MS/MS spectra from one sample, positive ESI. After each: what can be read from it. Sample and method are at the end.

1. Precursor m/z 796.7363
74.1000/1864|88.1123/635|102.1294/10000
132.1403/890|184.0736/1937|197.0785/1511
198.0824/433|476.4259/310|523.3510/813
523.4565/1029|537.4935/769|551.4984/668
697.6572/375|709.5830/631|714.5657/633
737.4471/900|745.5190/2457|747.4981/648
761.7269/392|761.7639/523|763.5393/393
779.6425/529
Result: Ion formula probably C49H98NO6+. Observed at 9.4 min.

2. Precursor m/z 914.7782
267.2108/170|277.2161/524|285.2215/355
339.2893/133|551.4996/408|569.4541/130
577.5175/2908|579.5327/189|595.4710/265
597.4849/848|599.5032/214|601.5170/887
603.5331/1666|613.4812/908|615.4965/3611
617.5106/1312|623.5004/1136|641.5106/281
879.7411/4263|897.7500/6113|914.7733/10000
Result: Neutral losses: H2O + NH3 to 879.7411. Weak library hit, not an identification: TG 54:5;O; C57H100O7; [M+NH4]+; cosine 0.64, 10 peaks. Observed at 9.5 min.

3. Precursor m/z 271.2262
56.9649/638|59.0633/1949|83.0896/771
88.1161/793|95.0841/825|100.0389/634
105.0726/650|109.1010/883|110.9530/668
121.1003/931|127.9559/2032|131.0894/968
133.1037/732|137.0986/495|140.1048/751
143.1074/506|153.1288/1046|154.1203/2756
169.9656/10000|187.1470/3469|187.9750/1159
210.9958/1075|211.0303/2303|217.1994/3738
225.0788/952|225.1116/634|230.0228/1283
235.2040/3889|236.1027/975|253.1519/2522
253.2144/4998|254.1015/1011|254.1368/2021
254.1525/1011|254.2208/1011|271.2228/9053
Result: Low-mass fragments fit 143.1074 C8H15O2+, 109.1010 C8H13+. Observed at 9.5 min.

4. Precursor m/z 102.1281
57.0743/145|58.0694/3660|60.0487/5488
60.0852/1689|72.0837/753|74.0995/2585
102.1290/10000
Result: Ion formula probably C6H16N+. Much of the strong signal is not assigned to this ion. Observed at 9.5 min.

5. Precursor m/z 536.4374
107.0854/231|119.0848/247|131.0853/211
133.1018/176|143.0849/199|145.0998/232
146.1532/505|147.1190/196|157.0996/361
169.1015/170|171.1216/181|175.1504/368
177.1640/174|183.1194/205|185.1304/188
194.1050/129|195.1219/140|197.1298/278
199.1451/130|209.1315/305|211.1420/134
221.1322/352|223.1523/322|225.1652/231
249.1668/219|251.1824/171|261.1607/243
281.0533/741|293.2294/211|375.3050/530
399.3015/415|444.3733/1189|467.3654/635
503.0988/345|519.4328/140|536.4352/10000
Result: Low-mass fragments fit 169.1015 C13H13+, 146.1532 C8H20NO+, 143.0849 C11H11+, 133.1018 C10H13+, 131.0853 C10H11+, 119.0848 C9H11+, 107.0854 C8H11+. Observed at 9.5 min.

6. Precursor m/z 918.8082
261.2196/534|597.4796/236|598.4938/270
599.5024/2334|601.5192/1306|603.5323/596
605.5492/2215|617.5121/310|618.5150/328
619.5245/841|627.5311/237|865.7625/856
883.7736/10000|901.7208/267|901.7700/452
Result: Ion formula probably C57H108NO7+. Observed at 9.6 min.
Assigned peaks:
601.5192 C39H69O4+
603.5323 C39H71O4+
605.5492 C39H73O4+
865.7625 C57H101O5+ (loss of 2 H2O + NH3)
883.7736 C57H103O6+ (loss of H2O + NH3)

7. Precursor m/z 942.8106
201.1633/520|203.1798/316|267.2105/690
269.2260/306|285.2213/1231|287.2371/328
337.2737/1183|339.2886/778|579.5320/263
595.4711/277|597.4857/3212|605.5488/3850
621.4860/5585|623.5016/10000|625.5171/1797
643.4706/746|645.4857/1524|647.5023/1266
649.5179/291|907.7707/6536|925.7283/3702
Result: Ion formula probably C59H108NO7+. Observed at 9.7 min.

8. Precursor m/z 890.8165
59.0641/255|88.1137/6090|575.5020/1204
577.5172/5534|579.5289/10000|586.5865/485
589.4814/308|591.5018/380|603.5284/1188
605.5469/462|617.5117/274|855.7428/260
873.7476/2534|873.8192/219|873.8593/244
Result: Ion formula C56H108NO6+; adduct and structure open. This scan alone may not settle the call. Observed at 10.1 min.

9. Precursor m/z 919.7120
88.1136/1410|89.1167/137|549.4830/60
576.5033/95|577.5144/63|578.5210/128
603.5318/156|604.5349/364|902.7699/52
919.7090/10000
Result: Ion formula C57H100KO6+; adduct and structure open. Another ion of the same compound would help confirm this. Observed at 10.2 min.

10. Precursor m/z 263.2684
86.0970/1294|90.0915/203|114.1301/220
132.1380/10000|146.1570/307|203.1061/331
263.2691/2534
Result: Possibly a dimer of the ion at 132.1380. Low-mass fragments fit 132.1380 C7H18NO+. Observed at 10.7 min.

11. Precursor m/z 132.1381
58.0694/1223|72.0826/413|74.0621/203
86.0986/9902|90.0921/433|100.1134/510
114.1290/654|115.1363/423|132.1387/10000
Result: Ion formula C7H18NO+; adduct and structure open. This scan alone may not settle the call. Much of the strong signal is not assigned to this ion. Observed at 11.0 min.

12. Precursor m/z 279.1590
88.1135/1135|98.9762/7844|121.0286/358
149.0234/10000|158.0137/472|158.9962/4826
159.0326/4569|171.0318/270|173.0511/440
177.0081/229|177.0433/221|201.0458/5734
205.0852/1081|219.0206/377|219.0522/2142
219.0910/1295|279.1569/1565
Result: Likely calcium adduct ion: CaC10H27N2O4+. Observed at 11.0 min.

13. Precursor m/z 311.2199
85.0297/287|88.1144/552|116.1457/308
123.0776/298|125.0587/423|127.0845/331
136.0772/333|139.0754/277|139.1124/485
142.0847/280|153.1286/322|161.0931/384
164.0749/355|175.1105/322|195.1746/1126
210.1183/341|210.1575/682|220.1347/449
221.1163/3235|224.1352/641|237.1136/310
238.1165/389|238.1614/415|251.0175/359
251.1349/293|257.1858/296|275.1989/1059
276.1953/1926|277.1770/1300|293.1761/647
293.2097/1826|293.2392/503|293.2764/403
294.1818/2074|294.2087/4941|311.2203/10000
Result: Ion formula probably C18H31O4+. Observed at 12.3 min.

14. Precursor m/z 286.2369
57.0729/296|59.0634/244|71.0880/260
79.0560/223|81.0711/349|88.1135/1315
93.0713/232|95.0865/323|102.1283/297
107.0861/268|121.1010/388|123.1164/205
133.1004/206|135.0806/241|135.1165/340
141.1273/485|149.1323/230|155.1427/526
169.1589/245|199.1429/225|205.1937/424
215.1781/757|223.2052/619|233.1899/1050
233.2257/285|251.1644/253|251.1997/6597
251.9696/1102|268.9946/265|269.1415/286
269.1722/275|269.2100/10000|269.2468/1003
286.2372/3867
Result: Ion formula probably C16H32NO3+. Observed at 12.8 min.
Assigned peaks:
141.1273 C9H17O+
155.1427 C10H19O+
223.2052 C15H27O+ (loss of CH5NO2)
233.1899 C16H25O+ (loss of 2 H2O + NH3)
251.1997 C16H27O2+ (loss of H2O + NH3)
269.2100 C16H29O3+ (loss of NH3)
286.2372 C16H32NO3+ (precursor)

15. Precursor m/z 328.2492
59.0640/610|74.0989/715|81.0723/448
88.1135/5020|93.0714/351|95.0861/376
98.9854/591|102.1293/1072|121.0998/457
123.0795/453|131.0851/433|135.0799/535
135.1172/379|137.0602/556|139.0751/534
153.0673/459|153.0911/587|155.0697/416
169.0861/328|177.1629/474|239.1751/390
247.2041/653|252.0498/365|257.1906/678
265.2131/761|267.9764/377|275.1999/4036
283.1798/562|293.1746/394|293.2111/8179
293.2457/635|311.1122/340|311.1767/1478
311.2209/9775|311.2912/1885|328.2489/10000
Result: Ion formula probably C18H34NO4+. Observed at 13.7 min.
Assigned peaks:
123.0795 C8H11O+
131.0851 C10H11+
135.0799 C9H11O+
137.0602 C8H9O2+
139.0751 C8H11O2+
153.0911 C9H13O2+
155.0697 C8H11O3+
177.1629 C13H21+
257.1906 C18H25O+ (loss of H9NO3)
275.1999 C18H27O2+ (loss of 2 H2O + NH3)
293.2111 C18H29O3+ (loss of H2O + NH3)
311.2209 C18H31O4+ (loss of NH3)
328.2489 C18H34NO4+ (precursor)

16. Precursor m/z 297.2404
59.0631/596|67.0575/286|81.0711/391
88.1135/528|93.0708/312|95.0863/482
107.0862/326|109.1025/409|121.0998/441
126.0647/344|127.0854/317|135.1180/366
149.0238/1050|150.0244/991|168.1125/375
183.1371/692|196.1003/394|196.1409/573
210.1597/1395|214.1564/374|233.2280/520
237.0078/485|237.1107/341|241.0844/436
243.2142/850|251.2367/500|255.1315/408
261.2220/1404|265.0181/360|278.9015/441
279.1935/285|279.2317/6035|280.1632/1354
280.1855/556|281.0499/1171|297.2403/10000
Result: Ion formula probably C18H33O3+. Observed at 14.1 min.
Assigned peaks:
93.0708 C7H9+
95.0863 C7H11+
107.0862 C8H11+
183.1371 C11H19O2+
251.2367 C17H31O+ (loss of CH2O2)
261.2220 C18H29O+ (loss of 2 H2O)
279.2317 C18H31O2+ (loss of H2O)
297.2403 C18H33O3+ (precursor)

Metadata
Run type: pooled QC
Title: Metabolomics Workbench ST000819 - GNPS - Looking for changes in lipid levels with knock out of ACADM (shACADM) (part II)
